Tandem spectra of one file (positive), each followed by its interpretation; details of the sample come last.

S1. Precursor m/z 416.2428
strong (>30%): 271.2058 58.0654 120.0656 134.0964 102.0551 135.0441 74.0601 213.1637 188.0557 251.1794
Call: Composition C24H34NO5+; not identified further. A better scan would help confirm this. Observed at 325 s.
Peak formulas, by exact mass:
  58.0654 = C3H8N+
  74.0601 = C3H8NO+
  102.0551 = C4H8NO2+
  120.0656 = C4H10NO3+
  134.0964 = C9H12N+
  135.0441 = C8H7O2+
  188.0557 = C7H10NO5+
  213.1637 = C16H21+
  251.1794 = C19H23+
  271.2058 = C19H27O+

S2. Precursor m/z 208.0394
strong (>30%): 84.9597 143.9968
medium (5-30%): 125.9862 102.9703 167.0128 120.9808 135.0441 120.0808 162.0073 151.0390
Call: Probably not a sample metabolite as such: calcium adduct ion, CaC7H10N3O2+. Observed at 321 s.

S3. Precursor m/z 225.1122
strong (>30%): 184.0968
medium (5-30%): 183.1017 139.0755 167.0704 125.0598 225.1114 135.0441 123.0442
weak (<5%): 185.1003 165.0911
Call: Ion C12H17O4+, likely [M+H]+ of C12H16O4; structure open. Much of the strong signal is not assigned to this ion. Observed at 283 s.

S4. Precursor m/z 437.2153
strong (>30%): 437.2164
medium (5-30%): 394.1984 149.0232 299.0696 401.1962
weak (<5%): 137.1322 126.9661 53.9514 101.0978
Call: Ion formula probably C21H34NaO8+. A better scan would help confirm this. Observed at 302 s.

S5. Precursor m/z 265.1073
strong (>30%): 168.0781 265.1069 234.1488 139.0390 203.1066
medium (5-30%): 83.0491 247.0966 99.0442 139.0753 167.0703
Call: [M+H]+ of C14H16O5; a weak lead is COc1cc(C(C)C2OC(=O)C=C2C)oc(=O)c1C or something close to it. Observed at 291 s.
Peak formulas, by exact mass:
  83.0491 = C5H7O+
  99.0442 = C5H7O2+
  139.0390 = C7H7O3+
  139.0753 = C8H11O2+
  167.0703 = C9H11O3+ (loss of C5H6O2)
  168.0781 = C9H12O3+•
  203.1066 = C13H15O2+ (loss of CH2O3)
  247.0966 = C14H15O4+ (loss of H2O)
  265.1069 = C14H17O5+ (precursor)
Chance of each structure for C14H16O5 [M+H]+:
  COc1cc(C(C)C2OC(=O)C=C2C)oc(=O)c1C, p=31%
  not listed, p=69%

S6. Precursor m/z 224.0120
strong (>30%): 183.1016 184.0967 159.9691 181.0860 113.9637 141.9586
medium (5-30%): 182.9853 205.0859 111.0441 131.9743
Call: Probably not a sample metabolite as such: iron adduct ion, FeC7H10N3O2+. Observed at 286 s.

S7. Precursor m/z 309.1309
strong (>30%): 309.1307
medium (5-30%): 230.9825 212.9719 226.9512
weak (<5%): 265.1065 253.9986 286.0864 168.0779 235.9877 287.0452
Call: Ion formula probably C14H22NaO6+. A better scan would help confirm this. Observed at 289 s.

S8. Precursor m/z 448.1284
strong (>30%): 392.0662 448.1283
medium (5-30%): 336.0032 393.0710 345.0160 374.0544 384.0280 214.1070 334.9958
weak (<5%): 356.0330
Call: Formula candidates: C18H28NO8P2+ 0.55. If C18H28NO8P2+: fragments: 392.0662 C14H20NO8P2+, 374.0544 C14H18NO7P2+, 336.0032 C10H12NO8P2+, 214.1070 C10H16NO4+. Losses from the precursor: C4H8 to 392.0662. Observed at 320 s.

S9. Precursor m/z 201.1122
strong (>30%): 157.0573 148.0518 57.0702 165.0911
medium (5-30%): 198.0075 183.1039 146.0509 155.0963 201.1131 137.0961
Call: Ion C10H17O4+, likely [M+H]+ of C10H16O4; structure open. Observed at 286 s.

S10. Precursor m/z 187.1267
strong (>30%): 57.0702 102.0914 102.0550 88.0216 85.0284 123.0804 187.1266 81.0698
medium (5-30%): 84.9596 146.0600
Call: Ion formula probably C9H19N2S+. This spectrum alone may not be enough to confirm it. Much of the strong signal is not assigned to this ion. Observed at 317 s.

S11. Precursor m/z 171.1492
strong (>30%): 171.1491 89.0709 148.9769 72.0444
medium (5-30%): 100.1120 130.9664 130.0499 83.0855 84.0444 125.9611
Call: Ion C9H19N2O+, likely [M+H]+ of C9H18N2O; structure open. Observed at 296 s.
Peak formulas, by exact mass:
  72.0444 = C3H6NO+ (loss of C6H13N)
  83.0855 = C6H11+ (loss of C3H8N2O)
  84.0444 = C4H6NO+ (loss of C5H13N)
  89.0709 = C3H9N2O+ (loss of C6H10)
  100.1120 = C6H14N+ (loss of C3H5NO)
  171.1491 = C9H19N2O+ (precursor)

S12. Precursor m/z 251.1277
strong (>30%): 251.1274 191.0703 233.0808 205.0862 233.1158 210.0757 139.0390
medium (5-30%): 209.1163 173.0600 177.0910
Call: Ion C14H19O4+, likely [M+H]+ of C14H18O4; structure open. Observed at 283 s.
Peak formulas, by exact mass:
  139.0390 = C7H7O3+
  173.0600 = C11H9O2+ (loss of C3H10O2)
  177.0910 = C11H13O2+ (loss of C3H6O2)
  191.0703 = C11H11O3+ (loss of C3H8O)
  205.0862 = C12H13O3+ (loss of C2H6O)
  209.1163 = C12H17O3+ (loss of C2H2O)
  251.1274 = C14H19O4+ (precursor)

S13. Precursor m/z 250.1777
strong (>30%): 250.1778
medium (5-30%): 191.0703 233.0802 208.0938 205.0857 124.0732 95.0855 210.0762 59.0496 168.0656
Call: Composition C13H25NNaO2+; not identified further. This ion alone may not settle the call. Observed at 294 s.

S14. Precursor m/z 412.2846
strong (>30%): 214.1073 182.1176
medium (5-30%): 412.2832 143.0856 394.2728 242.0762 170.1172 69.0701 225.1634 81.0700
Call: Composition C26H38NO3+; not identified further. Observed at 297 s.

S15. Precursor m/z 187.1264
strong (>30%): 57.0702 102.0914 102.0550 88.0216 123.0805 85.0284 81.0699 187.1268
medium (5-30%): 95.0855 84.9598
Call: Ion formula probably C9H19N2S+. This spectrum alone may not be enough to confirm it. Much of the strong signal is not assigned to this ion. Observed at 291 s.

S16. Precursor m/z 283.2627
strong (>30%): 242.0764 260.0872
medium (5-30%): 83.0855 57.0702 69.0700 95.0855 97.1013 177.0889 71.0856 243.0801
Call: Composition C18H35O2+; not identified further. Much of the strong signal is not assigned to this ion. Observed at 314 s.

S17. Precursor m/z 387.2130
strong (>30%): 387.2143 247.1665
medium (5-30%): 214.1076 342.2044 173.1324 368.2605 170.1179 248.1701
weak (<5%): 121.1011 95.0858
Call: Ion C21H32NaO5+, likely [M+Na]+ of C21H32O5; structure open. A better scan would help confirm this. Observed at 321 s.
Peak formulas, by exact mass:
  95.0858 = C7H11+
  121.1011 = C9H13+
  173.1324 = C13H17+
  247.1665 = C14H24NaO2+
  387.2143 = C21H32NaO5+ (precursor)

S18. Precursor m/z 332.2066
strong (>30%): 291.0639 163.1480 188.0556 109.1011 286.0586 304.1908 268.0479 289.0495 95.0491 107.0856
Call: Ion formula probably C16H30NO6+. This spectrum alone may not be enough to confirm it. Observed at 320 s.
Peak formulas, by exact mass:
  95.0491 = C6H7O+
  107.0856 = C8H11+
  109.1011 = C8H13+
  163.1480 = C12H19+
  188.0556 = C7H10NO5+

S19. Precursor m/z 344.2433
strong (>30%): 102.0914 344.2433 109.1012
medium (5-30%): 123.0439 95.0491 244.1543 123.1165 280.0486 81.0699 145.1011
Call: Ion formula probably C18H34NO5+. Observed at 303 s.
Peak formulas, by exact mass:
  81.0699 = C6H9+
  95.0491 = C6H7O+
  102.0914 = C5H12NO+
  109.1012 = C8H13+
  123.0439 = C7H7O2+
  123.1165 = C9H15+
  145.1011 = C11H13+
  244.1543 = C12H22NO4+
  344.2433 = C18H34NO5+ (precursor)

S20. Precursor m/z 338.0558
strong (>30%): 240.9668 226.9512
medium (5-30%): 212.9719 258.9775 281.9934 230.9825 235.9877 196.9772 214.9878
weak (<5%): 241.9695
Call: Reads as inorganic or metal-containing ion. Observed at 292 s.

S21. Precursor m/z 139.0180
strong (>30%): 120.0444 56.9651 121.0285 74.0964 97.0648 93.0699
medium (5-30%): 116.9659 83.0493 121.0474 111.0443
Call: Probably not a sample metabolite as such: calcium adduct ion, CaC4H7N2O+. A better scan would help confirm this. Observed at 297 s.

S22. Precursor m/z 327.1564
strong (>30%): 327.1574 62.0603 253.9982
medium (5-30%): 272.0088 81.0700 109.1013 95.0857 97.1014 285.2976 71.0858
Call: Ion formula probably C18H24NaO4+. Observed at 321 s.

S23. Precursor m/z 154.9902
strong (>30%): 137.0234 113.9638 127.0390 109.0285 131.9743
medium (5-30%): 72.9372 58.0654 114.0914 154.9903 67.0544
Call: Probably not a sample metabolite as such: iron adduct ion, FeC4H7N2O+. A better scan would help confirm this. Observed at 287 s.

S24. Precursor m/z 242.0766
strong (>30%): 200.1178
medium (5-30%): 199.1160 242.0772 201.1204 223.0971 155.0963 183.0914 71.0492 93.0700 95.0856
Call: By mass alone: 71.0492 C4H7O+. Observed at 315 s.

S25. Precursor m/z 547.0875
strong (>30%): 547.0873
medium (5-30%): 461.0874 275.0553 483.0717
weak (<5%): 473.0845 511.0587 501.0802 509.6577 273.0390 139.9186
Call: Ion formula probably C28H19O12+. Observed at 321 s.
Peak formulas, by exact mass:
  273.0390 = C14H9O6+
  275.0553 = C14H11O6+
  461.0874 = C25H17O9+ (loss of C3H2O3)
  483.0717 = C27H15O9+ (loss of CH2O2 + H2O)
  501.0802 = C27H17O10+ (loss of CH2O2)
  547.0873 = C28H19O12+ (precursor)
Chance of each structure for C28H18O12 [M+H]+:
  Luteosporin, CC1Cc2cc(O)c3c(c2C(=O)O1)C(=O)C(=O)C(C1=C(O)c2c(O)cc4c(c2C(=O)C1=O)C(=O)OC(C)C4)=C3O, p=10%
  Verrulactone B, COc1cc(O)c2c(=O)oc3c(-c4c(O)c(O)cc5oc(=O)c6c(O)cc(OC)cc6c45)c(O)c(O)cc3c2c1, p=6%
  CC(=O)c1c(C)c(C(=O)c2coc3cc(O)c(O)c(C(=O)O)c3c2=O)cc2c(=O)c3c(O)cc(C)c(O)c3oc12, p=4%
  not listed, p=80%

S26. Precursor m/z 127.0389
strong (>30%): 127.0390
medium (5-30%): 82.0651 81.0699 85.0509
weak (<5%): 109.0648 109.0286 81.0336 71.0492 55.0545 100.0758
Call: Losses from the precursor: H2O to 109.0286, CH2O2 to 81.0336. By mass alone: 109.0286 C6H5O2+, 81.0336 C5H5O+, 71.0492 C4H7O+, 55.0545 C4H7+. Observed at 294 s.

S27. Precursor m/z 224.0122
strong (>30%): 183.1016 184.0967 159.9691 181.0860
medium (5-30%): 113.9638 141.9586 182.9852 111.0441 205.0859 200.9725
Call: Probably not a sample metabolite as such: iron adduct ion, FeC7H10N3O2+. Observed at 324 s.

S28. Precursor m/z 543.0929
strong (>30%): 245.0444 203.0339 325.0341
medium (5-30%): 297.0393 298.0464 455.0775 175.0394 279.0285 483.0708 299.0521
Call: Ion C29H19O11+, likely [M+H]+ of C29H18O11; structure open. Observed at 305 s.
Peak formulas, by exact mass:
  175.0394 = C10H7O3+
  203.0339 = C11H7O4+
  245.0444 = C13H9O5+
  297.0393 = C16H9O6+
  298.0464 = C16H10O6+•
  325.0341 = C17H9O7+
  455.0775 = C26H15O8+ (loss of C3H4O3)
  483.0708 = C27H15O9+ (loss of C2H4O2)

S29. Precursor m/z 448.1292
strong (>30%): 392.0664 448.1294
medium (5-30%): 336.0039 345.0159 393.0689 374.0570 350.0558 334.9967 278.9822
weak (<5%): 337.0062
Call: Reads as metal adduct ion. Observed at 299 s.

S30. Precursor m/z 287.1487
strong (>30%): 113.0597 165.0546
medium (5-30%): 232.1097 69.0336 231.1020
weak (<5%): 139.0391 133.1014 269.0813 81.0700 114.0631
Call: [M+H]+ of C14H22O6; best candidate, uncertain: C=C(C)C(=O)OCCOCCOCCOC(=O)C(=C)C. Observed at 320 s.
Peak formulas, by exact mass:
  69.0336 = C4H5O+
  113.0597 = C6H9O2+
  139.0391 = C7H7O3+
Chance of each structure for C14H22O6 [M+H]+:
  C=C(C)C(=O)OCCOCCOCCOC(=O)C(=C)C, p=68%
  not listed, p=32%

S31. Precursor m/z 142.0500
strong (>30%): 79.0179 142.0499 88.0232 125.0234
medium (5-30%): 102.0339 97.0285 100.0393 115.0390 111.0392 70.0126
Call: Ion formula probably C6H8NO3+. Observed at 301 s.
Peak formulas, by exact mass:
  79.0179 = C5H3O+ (loss of CH5NO2)
  97.0285 = C5H5O2+ (loss of CH3NO)
  100.0393 = C4H6NO2+ (loss of C2H2O)
  115.0390 = C5H7O3+ (loss of HCN)
  125.0234 = C6H5O3+ (loss of NH3)
  142.0499 = C6H8NO3+ (precursor)

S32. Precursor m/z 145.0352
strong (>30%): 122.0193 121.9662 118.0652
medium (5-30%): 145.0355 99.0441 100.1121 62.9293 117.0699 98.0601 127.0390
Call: By mass alone: 99.0441 C5H7O2+. Observed at 310 s.

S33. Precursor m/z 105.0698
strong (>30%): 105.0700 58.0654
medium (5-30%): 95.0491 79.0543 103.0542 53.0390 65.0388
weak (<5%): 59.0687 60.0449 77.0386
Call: Composition C8H9+; not identified further. Observed at 285 s.

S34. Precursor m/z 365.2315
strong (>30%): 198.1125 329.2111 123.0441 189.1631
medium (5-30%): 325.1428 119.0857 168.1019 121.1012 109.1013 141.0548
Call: Ion C21H33O5+, likely [M+H]+ of C21H32O5; structure open. Observed at 312 s.
Peak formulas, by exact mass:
  109.1013 = C8H13+
  119.0857 = C9H11+
  121.1012 = C9H13+
  123.0441 = C7H7O2+
  141.0548 = C7H9O3+
  189.1631 = C14H21+
  329.2111 = C21H29O3+ (loss of 2 H2O)

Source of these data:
Instrument: Q Exactive
Run type: blank
Method: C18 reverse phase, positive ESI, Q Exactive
Study: Chemical and Genetic Fungal Diversity
Accession: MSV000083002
